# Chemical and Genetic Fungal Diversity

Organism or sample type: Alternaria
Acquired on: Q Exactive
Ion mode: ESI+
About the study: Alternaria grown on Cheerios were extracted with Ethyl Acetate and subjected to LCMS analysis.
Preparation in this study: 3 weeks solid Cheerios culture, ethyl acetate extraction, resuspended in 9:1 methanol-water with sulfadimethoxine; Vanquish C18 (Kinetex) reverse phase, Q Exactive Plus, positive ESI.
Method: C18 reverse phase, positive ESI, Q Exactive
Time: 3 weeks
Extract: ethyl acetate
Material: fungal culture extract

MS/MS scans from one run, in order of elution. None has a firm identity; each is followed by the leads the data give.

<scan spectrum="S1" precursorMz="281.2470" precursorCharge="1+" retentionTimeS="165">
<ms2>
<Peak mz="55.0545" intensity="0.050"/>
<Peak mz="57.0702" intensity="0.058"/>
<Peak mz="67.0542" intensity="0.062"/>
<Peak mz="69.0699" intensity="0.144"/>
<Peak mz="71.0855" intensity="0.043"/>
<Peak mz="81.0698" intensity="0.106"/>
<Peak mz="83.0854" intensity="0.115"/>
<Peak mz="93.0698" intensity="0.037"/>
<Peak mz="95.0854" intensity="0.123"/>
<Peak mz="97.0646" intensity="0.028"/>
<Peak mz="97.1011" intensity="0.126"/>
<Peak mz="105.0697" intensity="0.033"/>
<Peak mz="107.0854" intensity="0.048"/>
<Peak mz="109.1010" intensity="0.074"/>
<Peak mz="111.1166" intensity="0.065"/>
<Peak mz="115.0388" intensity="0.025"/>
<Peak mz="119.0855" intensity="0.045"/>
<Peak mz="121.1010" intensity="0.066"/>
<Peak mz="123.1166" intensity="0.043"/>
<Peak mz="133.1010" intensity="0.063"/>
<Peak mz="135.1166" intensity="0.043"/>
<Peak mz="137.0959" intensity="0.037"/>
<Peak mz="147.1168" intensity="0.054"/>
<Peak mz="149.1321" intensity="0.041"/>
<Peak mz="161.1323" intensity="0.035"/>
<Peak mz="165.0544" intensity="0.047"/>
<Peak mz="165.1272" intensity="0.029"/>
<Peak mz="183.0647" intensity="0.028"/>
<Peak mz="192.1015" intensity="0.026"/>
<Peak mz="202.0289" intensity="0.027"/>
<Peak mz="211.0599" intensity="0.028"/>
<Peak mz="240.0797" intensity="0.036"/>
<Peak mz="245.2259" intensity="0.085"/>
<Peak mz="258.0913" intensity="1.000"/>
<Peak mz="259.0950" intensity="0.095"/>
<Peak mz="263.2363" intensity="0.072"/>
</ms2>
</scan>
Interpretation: Composition C18H33O2+; not identified further. Much of the strong signal is not assigned to this ion.

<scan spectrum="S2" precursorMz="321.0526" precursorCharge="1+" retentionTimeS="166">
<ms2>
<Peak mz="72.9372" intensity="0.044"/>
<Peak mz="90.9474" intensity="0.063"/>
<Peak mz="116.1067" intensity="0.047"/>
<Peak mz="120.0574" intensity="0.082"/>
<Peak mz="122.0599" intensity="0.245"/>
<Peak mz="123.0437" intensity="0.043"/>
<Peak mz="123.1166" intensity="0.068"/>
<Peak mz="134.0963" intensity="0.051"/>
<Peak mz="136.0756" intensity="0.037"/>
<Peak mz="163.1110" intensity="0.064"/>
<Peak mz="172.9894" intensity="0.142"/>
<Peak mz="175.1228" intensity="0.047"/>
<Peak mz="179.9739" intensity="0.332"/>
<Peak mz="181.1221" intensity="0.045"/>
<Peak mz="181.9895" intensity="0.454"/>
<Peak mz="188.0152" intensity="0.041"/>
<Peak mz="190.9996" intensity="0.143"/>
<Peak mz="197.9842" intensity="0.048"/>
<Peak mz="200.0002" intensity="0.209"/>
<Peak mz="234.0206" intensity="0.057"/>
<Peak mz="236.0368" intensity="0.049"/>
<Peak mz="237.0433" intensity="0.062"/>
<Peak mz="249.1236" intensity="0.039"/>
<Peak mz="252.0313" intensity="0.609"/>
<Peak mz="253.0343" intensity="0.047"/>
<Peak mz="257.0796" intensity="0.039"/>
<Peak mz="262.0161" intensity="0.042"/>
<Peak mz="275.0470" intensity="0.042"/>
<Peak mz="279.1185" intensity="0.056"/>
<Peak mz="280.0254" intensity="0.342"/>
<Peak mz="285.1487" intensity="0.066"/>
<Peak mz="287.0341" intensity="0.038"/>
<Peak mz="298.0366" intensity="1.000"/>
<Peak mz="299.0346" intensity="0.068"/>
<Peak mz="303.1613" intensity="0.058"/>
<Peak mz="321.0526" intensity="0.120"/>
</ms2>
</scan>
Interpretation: Likely iron adduct ion: FeC13H17N2O4+. Estimated probability 0.72.

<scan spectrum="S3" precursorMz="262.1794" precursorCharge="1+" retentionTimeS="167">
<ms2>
<Peak mz="57.0701" intensity="0.042" ann="C4H9+"/>
<Peak mz="67.0542" intensity="0.028" ann="C5H7+"/>
<Peak mz="76.0756" intensity="0.030" ann="C3H10NO+"/>
<Peak mz="81.0697" intensity="0.140" ann="C6H9+"/>
<Peak mz="84.0807" intensity="0.051" ann="C5H10N+"/>
<Peak mz="85.0646" intensity="0.045" ann="C5H9O+"/>
<Peak mz="95.0488" intensity="0.020" ann="C6H7O+"/>
<Peak mz="95.0853" intensity="0.041" ann="C7H11+"/>
<Peak mz="99.0438" intensity="0.028" ann="C5H7O2+"/>
<Peak mz="102.0913" intensity="0.023" ann="C5H12NO+"/>
<Peak mz="109.1009" intensity="0.020" ann="C8H13+"/>
<Peak mz="116.1068" intensity="0.173" ann="C6H14NO+"/>
<Peak mz="123.0801" intensity="0.062" ann="C8H11O+"/>
<Peak mz="123.1166" intensity="0.157" ann="C9H15+"/>
<Peak mz="124.0390" intensity="0.095" ann="C6H6NO2+"/>
<Peak mz="138.0546" intensity="0.031" ann="C7H8NO2+"/>
<Peak mz="143.0940" intensity="0.071"/>
<Peak mz="145.0492" intensity="0.057"/>
<Peak mz="145.1010" intensity="0.021"/>
<Peak mz="147.1165" intensity="0.022" ann="C11H15+"/>
<Peak mz="151.0751" intensity="0.019" ann="C9H11O2+"/>
<Peak mz="166.0856" intensity="0.033" ann="C9H12NO2+"/>
<Peak mz="175.1112" intensity="0.026" ann="C12H15O+"/>
<Peak mz="185.0957" intensity="0.023" ann="C13H13O+"/>
<Peak mz="192.1013" intensity="0.031" ann="C11H14NO2+"/>
<Peak mz="200.1459" intensity="0.067"/>
<Peak mz="202.1071" intensity="0.135"/>
<Peak mz="203.1064" intensity="0.076" ann="C13H15O2+"/>
<Peak mz="206.0894" intensity="0.018"/>
<Peak mz="216.0175" intensity="0.023"/>
<Peak mz="221.1167" intensity="0.098"/>
<Peak mz="228.1588" intensity="0.019"/>
<Peak mz="245.0900" intensity="0.025"/>
<Peak mz="245.1506" intensity="0.031"/>
<Peak mz="245.2249" intensity="0.023"/>
<Peak mz="262.1795" intensity="1.000" ann="precursor"/>
</ms2>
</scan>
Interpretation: Composition C16H24NO2+; not identified further. A better scan would help confirm this. Estimated probability 0.90.

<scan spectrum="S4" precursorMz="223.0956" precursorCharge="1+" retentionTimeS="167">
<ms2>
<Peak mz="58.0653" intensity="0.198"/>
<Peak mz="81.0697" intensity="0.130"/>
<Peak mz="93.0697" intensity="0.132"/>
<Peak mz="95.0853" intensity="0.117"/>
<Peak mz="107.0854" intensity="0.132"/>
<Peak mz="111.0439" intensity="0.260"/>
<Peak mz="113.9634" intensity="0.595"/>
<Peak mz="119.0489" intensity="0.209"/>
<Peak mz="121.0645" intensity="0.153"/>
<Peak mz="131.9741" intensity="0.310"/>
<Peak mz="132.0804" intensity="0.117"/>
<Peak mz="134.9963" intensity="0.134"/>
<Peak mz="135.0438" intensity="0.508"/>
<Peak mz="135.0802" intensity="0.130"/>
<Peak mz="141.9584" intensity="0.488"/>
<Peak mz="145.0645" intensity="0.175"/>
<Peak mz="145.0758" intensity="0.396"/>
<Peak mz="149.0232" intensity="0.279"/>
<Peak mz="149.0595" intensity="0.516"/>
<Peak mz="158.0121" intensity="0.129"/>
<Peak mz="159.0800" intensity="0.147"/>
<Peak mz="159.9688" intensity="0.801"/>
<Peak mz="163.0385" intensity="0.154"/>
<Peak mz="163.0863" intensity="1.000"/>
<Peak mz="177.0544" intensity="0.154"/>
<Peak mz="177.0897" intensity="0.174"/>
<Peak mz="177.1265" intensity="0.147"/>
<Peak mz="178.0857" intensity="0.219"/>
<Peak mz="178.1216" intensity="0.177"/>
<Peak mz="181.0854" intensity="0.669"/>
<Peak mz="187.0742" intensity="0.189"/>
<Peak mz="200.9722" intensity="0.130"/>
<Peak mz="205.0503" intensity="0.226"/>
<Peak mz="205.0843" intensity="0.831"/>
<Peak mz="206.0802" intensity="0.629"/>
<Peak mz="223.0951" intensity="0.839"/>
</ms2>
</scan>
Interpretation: C12H15O4+; most likely C12H14O4 as [M+H]+. No structure assigned.

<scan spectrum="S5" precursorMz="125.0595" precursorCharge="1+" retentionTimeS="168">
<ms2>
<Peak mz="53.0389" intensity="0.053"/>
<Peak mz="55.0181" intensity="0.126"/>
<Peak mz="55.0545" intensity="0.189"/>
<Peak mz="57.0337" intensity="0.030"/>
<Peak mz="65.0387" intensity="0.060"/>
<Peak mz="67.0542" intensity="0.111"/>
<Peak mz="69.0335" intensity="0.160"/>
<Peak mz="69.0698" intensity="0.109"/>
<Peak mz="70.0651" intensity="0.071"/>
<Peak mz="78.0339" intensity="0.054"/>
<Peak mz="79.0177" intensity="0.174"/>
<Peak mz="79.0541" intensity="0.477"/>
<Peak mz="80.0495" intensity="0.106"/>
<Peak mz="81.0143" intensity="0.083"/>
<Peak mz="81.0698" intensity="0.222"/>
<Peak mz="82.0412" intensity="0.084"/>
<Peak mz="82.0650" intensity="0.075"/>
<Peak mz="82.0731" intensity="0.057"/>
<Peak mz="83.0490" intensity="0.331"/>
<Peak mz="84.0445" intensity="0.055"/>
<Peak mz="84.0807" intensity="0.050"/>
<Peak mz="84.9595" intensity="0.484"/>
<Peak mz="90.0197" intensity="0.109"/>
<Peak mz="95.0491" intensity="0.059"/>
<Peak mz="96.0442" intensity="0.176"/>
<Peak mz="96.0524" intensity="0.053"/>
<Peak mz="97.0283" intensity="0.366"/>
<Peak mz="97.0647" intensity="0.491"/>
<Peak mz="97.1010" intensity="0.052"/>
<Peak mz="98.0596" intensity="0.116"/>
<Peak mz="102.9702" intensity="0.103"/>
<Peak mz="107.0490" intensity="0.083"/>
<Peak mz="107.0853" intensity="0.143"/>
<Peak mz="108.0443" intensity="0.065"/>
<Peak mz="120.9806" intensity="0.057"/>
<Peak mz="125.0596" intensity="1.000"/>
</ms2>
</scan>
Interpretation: Neutral losses: CO to 97.0647, C2H4 to 97.0283, C2H2O to 83.0490, CH2O2 to 79.0541. Small ions: 107.0490 C7H7O+, 97.0647 C6H9O+, 97.0283 C5H5O2+, 96.0442 C5H6NO+, 95.0491 C6H7O+, 84.0445 C4H6NO+, 83.0490 C5H7O+, 81.0698 C6H9+, 80.0495 C5H6N+, 79.0541 C6H7+, 79.0177 C5H3O+, 78.0339 C5H4N+, 69.0698 C5H9+, 69.0335 C4H5O+, 67.0542 C5H7+, 65.0387 C5H5+, 57.0337 C3H5O+, 55.0545 C4H7+, 55.0181 C3H3O+, 53.0389 C4H5+.

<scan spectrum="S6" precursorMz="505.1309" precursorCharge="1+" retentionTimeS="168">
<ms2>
<Peak mz="84.0807" intensity="0.085"/>
<Peak mz="102.0912" intensity="0.220"/>
<Peak mz="103.0945" intensity="0.023"/>
<Peak mz="120.0573" intensity="0.022"/>
<Peak mz="122.0543" intensity="0.038"/>
<Peak mz="123.1165" intensity="0.040"/>
<Peak mz="165.0543" intensity="0.331" ann="C9H9O3+"/>
<Peak mz="166.1586" intensity="0.044"/>
<Peak mz="189.0519" intensity="0.842" ann="C9H10NaO3+"/>
<Peak mz="190.0552" intensity="0.036"/>
<Peak mz="211.0597" intensity="0.711" ann="C10H11O5+"/>
<Peak mz="212.0630" intensity="0.038"/>
<Peak mz="233.0416" intensity="1.000" ann="C10H10NaO5+"/>
<Peak mz="234.0450" intensity="0.060"/>
<Peak mz="235.0572" intensity="0.100" ann="C10H12NaO5+"/>
<Peak mz="293.0626" intensity="0.777" ann="C12H14NaO7+"/>
<Peak mz="294.0659" intensity="0.045"/>
<Peak mz="467.3464" intensity="0.133"/>
<Peak mz="468.3494" intensity="0.098"/>
</ms2>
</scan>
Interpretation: C22H26NaO12+; most likely C22H26O12 as [M+Na]+. No structure assigned. Estimated probability 0.84.

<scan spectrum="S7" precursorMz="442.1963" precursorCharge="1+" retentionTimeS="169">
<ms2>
<Peak mz="81.0446" intensity="0.025"/>
<Peak mz="95.0602" intensity="0.073" ann="C5H7N2+"/>
<Peak mz="110.0711" intensity="0.192" ann="C5H8N3+"/>
<Peak mz="122.0709" intensity="0.023"/>
<Peak mz="136.0867" intensity="0.067" ann="C7H10N3+"/>
<Peak mz="164.0815" intensity="1.000" ann="C8H10N3O+"/>
<Peak mz="165.0853" intensity="0.047"/>
<Peak mz="192.0763" intensity="0.030"/>
<Peak mz="380.1956" intensity="0.030"/>
<Peak mz="398.2064" intensity="0.274" ann="C22H28N3O4+"/>
<Peak mz="399.2095" intensity="0.042"/>
<Peak mz="442.1958" intensity="0.038" ann="precursor"/>
</ms2>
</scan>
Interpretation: C23H28N3O6+; most likely C23H27N3O6 as [M+H]+. No structure assigned. Estimated probability 0.86.

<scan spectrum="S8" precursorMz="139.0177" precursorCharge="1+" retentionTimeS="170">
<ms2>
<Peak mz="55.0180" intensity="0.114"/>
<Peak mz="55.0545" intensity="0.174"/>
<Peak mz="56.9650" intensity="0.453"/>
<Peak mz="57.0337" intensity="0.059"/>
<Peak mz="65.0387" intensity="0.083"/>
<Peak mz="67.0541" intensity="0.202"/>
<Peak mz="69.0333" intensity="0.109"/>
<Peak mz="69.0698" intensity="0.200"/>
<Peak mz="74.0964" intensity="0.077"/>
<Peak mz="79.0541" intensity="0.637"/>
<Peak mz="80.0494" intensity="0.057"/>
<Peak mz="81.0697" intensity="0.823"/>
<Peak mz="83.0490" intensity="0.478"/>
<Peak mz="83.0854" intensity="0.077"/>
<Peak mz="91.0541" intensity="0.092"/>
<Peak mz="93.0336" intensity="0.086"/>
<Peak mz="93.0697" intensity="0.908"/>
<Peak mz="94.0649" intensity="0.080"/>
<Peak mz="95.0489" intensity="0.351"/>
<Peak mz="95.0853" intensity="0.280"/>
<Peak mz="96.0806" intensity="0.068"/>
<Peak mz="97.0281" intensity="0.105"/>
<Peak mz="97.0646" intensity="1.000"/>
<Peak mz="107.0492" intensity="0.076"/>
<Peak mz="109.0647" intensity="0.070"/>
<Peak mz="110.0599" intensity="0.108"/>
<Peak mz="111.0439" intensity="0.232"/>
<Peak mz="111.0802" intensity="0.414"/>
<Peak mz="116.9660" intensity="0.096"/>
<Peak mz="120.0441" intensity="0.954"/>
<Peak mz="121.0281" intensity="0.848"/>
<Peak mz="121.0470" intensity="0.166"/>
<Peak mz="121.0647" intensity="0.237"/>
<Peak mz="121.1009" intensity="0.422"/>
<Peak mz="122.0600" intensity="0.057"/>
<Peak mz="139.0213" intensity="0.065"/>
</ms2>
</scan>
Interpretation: Small ions: 65.0387 C5H5+, 57.0337 C3H5O+, 55.0545 C4H7+.
